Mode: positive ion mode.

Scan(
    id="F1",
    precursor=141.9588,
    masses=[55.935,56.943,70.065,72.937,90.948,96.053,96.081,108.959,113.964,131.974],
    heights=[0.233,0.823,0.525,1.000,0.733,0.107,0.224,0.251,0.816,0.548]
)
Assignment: Reads as inorganic or metal-containing ion. RT = 9.1 min Collision energy 57.

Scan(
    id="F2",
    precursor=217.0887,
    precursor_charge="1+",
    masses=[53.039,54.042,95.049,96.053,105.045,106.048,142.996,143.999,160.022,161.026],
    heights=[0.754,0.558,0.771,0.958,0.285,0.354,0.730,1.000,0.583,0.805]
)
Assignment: Probably not a sample metabolite as such: magnesium adduct ion, MgC4H16N3O4Na+. RT = 9.2 min Collision energy 57.

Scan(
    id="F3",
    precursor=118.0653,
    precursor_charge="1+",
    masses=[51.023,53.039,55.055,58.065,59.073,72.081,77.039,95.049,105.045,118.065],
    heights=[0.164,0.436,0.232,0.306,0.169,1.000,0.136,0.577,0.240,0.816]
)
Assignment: Ion formula C8H8N+; adduct and structure open. The spectrum may be mixed. RT = 9.1 min Collision energy 57.

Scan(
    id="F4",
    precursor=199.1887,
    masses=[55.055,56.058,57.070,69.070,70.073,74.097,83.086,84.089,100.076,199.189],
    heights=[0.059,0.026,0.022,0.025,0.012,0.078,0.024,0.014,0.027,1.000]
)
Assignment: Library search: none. Formula: undetermined. Small ions: 74.097 C4H12N+. RT = 9.6 min Collision energy 57.

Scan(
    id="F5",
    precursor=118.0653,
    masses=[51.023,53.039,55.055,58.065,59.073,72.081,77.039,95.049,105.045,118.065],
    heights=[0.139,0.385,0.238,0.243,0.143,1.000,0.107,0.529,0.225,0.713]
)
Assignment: Ion formula C8H8N+; adduct and structure open. The spectrum may be mixed. RT = 9.3 min Collision energy 57.

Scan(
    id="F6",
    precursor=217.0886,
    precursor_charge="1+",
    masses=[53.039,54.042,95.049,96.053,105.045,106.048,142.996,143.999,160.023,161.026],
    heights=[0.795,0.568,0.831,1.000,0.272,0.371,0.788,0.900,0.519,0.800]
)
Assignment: Probably not a sample metabolite as such: magnesium adduct ion, MgC4H16N3O4Na+. RT = 9.2 min Collision energy 57.

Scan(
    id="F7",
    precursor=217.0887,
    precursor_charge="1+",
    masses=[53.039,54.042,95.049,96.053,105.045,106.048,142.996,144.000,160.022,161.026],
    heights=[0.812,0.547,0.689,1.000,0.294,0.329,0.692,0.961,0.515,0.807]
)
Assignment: Probably not a sample metabolite as such: magnesium adduct ion, MgC4H16N3O4Na+. RT = 9.4 min Collision energy 57.

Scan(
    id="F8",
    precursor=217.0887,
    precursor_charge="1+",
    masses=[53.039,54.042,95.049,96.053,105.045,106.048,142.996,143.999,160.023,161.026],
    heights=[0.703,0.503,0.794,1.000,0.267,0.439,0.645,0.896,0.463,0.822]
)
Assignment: Probably not a sample metabolite as such: magnesium adduct ion, MgC4H16N3O4Na+. RT = 9.3 min Collision energy 57.

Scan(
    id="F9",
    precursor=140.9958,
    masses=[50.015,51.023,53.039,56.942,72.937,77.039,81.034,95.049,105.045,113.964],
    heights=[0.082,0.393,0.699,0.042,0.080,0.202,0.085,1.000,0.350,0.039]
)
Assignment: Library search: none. Formula: undetermined. The spectrum may be mixed. RT = 9.5 min Collision energy 57.

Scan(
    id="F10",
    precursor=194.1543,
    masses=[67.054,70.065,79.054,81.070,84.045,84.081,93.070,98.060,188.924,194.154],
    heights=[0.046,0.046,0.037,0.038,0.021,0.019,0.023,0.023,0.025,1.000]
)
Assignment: Ion C12H20NO+, likely [M+H]+ of C12H19NO; structure open. RT = 9.3 min Collision energy 57.
Fragment ions: 67.054 C5H7+; 70.065 C4H8N+; 79.054 C6H7+; 81.070 C6H9+; 84.045 C4H6NO+; 84.081 C5H10N+; 93.070 C7H9+; 98.060 C5H8NO+; 194.154 precursor
Candidates for C12H19NO [M+H]+, with the chance of each: 1-azatricyclo[7.3.1.05,13]tridecan-2-one, O=C1CCC2CCCC3CCCN1C32 0.17; not listed 0.83

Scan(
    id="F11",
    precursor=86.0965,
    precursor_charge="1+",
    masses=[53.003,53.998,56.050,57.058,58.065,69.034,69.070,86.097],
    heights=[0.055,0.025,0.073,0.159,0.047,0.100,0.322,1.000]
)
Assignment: Ion C5H12N+, likely [M+H]+ of C5H11N; structure open. RT = 9.5 min Collision energy 57.
Fragment ions: 56.050 C3H6N+; 58.065 C3H8N+; 69.070 C5H9+; 86.097 precursor
Candidates for C5H11N [M+H]+, with the chance of each: pentan-2-imine, CCCC(C)=N 0.07; Piperidine, C1CCNCC1 0.07; not listed 0.86

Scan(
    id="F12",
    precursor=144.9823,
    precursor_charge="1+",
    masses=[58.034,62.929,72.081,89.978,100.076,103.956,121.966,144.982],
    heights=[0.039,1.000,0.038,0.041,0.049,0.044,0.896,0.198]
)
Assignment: Reads as inorganic or metal-containing ion. RT = 9.1 min Collision energy 57.

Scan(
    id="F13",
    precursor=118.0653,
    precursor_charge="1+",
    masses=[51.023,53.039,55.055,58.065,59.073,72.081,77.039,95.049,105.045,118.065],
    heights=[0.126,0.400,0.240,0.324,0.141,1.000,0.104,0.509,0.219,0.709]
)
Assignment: Ion formula C8H8N+; adduct and structure open. The spectrum may be mixed. RT = 9.5 min Collision energy 57.

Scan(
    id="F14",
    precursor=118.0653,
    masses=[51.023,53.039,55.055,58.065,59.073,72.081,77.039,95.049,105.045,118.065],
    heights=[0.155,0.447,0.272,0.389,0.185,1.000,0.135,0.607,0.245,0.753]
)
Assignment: Ion formula C8H8N+; adduct and structure open. RT = 9.3 min Collision energy 57.

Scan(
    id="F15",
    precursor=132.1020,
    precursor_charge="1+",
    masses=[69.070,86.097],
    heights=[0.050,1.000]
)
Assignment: Ion C6H14NO2+, likely [M+H]+ of C6H13NO2; structure open. Likely class: Carboxylic acids and derivatives. RT = 9.4 min Collision energy 57.
Fragment ions: 69.070 C5H9+; 86.097 C5H12N+
Candidates for C6H13NO2 [M+H]+, with the chance of each: Norleucine, CCCCC(N)C(=O)O 0.30; Leucine, CC(C)CC(N)C(=O)O 0.12; Isoleucine, CCC(C)C(N)C(=O)O 0.04; not listed 0.54

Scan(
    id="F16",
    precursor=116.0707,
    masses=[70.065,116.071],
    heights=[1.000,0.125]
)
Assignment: Likely Proline, O=C(O)C1CCCN1 or a close isomer (C5H9NO2, [M+H]+). RT = 9.1 min Collision energy 57.
Fragment ions: 70.065 C4H8N+; 116.071 precursor
Candidates for C5H9NO2 [M+H]+, with the chance of each: Proline, O=C(O)C1CCCN1 0.46; not listed 0.54

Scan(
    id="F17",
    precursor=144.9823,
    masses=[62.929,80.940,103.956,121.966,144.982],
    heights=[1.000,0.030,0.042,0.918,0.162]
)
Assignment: Reads as inorganic or metal-containing ion. RT = 9.2 min Collision energy 57.

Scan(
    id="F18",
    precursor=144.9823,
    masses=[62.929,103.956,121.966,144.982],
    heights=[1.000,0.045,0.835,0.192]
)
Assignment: Reads as inorganic or metal-containing ion. RT = 9.4 min Collision energy 57.

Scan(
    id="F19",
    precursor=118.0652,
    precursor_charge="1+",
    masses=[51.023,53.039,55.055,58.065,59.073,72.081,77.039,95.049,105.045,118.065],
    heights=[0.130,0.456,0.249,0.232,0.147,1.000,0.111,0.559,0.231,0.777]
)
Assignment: Ion formula C8H8N+; adduct and structure open. RT = 9.4 min Collision energy 57.

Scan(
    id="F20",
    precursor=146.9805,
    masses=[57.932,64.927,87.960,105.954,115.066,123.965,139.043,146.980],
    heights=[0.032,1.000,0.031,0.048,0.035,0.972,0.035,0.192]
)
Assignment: Reads as inorganic or metal-containing ion. RT = 9.3 min Collision energy 57.

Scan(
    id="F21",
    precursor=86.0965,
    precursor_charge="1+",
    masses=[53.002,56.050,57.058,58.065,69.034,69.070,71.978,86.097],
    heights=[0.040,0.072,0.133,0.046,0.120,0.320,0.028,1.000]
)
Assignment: Ion C5H12N+, likely [M+H]+ of C5H11N; structure open. RT = 9.3 min Collision energy 57.
Fragment ions: 56.050 C3H6N+; 58.065 C3H8N+; 69.070 C5H9+; 86.097 precursor
Candidates for C5H11N [M+H]+, with the chance of each: pentan-2-imine, CCCC(C)=N 0.07; Piperidine, C1CCNCC1 0.07; not listed 0.86

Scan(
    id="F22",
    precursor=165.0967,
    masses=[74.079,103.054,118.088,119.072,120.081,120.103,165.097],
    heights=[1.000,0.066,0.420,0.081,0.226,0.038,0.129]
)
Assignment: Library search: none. Formula: undetermined. RT = 9.1 min Collision energy 57.

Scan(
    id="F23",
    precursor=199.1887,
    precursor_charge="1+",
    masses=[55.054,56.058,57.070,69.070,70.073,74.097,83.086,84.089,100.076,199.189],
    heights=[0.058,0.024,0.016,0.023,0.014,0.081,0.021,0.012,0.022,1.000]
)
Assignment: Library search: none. Formula: undetermined. Small ions: 74.097 C4H12N+. RT = 9.2 min Collision energy 57.

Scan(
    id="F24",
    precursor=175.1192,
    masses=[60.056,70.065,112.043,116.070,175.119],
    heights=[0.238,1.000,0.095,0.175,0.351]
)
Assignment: [M+H]+ of C6H14N4O2, probably Arginine, NC(N)=NCCCC(N)C(=O)O. RT = 9.2 min Collision energy 57.
Fragment ions: 70.065 C4H8N+; 116.070 C5H10NO2+ from *CCCC(N)C(=O)O; 175.119 precursor
Candidates for C6H14N4O2 [M+H]+, with the chance of each: Arginine, NC(N)=NCCCC(N)C(=O)O 0.89; not listed 0.11

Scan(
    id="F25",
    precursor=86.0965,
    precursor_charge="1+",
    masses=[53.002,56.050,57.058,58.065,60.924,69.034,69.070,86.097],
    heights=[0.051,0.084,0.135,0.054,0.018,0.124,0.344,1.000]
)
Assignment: Ion C5H12N+, likely [M+H]+ of C5H11N; structure open. RT = 9.0 min Collision energy 57.
Fragment ions: 56.050 C3H6N+; 58.065 C3H8N+; 69.070 C5H9+; 86.097 precursor
Candidates for C5H11N [M+H]+, with the chance of each: pentan-2-imine, CCCC(C)=N 0.07; Piperidine, C1CCNCC1 0.07; not listed 0.86

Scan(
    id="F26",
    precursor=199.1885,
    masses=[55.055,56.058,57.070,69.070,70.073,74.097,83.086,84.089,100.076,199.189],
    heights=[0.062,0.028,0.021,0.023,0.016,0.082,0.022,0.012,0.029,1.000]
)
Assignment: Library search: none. Formula: undetermined. Small ions: 74.097 C4H12N+. RT = 9.5 min Collision energy 57.

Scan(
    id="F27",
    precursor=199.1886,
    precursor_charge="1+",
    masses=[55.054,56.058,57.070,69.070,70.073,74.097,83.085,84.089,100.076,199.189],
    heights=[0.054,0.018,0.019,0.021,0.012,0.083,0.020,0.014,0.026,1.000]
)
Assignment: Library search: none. Formula: undetermined. Small ions: 74.097 C4H12N+. RT = 9.4 min Collision energy 57.

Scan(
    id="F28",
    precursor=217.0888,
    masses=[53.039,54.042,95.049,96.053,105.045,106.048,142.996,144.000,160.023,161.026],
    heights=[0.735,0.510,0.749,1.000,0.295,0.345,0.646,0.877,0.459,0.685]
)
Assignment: Probably not a sample metabolite as such: magnesium adduct ion, MgC4H16N3O4Na+. RT = 9.5 min Collision energy 57.

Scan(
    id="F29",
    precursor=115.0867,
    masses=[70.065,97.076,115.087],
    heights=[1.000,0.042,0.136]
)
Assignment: Ion formula C5H11N2O+; adduct and structure open. Likely class: Carboxylic acids and derivatives. RT = 9.5 min Collision energy 57.
Fragment ions: 70.065 C4H8N+; 97.076 C5H9N2+; 115.087 precursor
Candidates, with the chance of each: Ornithine, NCCCC(N)C(=O)O as [M+H-H2O]+ 0.30; prolinamide, NC(=O)C1CCCN1 as [M+H]+ 0.05; 3-aminopiperidin-2-one, NC1CCCNC1=O as [M+H]+ 0.03; not listed 0.62

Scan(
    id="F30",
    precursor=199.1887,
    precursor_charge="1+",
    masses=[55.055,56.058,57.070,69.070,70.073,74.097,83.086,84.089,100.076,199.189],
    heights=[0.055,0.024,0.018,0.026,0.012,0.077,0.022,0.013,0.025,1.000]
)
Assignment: [M+H]+ of C12H23NO; best candidate, uncertain: Azacyclotridecan-2-one, O=C1CCCCCCCCCCCN1. The selected precursor is its M+1 isotope peak. RT = 9.1 min Collision energy 57.

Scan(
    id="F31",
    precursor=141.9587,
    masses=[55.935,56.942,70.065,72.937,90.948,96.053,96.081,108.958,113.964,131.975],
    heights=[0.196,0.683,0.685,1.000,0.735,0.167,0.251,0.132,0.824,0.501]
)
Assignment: Reads as inorganic or metal-containing ion. RT = 9.2 min Collision energy 57.

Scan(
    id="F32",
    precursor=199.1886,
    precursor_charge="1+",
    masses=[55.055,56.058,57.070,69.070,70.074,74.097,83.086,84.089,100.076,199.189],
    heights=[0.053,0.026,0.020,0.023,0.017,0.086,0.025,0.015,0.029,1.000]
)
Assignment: [M+H]+ of C12H23NO; best candidate, uncertain: Azacyclotridecan-2-one, O=C1CCCCCCCCCCCN1. The selected precursor is its M+1 isotope peak. RT = 9.1 min Collision energy 57.

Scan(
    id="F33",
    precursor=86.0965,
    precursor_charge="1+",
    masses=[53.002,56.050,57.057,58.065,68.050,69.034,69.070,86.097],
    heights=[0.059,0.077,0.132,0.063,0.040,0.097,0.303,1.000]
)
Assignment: Ion C5H12N+, likely [M+H]+ of C5H11N; structure open. RT = 9.5 min Collision energy 57.
Fragment ions: 56.050 C3H6N+; 58.065 C3H8N+; 69.070 C5H9+; 86.097 precursor
Candidates for C5H11N [M+H]+, with the chance of each: pentan-2-imine, CCCC(C)=N 0.07; Piperidine, C1CCNCC1 0.07; not listed 0.86

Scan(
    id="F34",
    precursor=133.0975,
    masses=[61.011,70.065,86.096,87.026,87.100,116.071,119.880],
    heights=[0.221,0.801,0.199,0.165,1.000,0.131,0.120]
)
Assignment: Ion formula C5H13N2O2+; adduct and structure open. Much of the strong signal is not assigned to this ion. The spectrum may be mixed. RT = 9.5 min Collision energy 57.

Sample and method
Organism listed for the study: Eggerthella lenta
Mass spectrometer: Thermo Q Exactive HF hybrid Orbitrap
Sample: sample: HR_2243_TP3i_3; time: 44; time point: TP3
Title: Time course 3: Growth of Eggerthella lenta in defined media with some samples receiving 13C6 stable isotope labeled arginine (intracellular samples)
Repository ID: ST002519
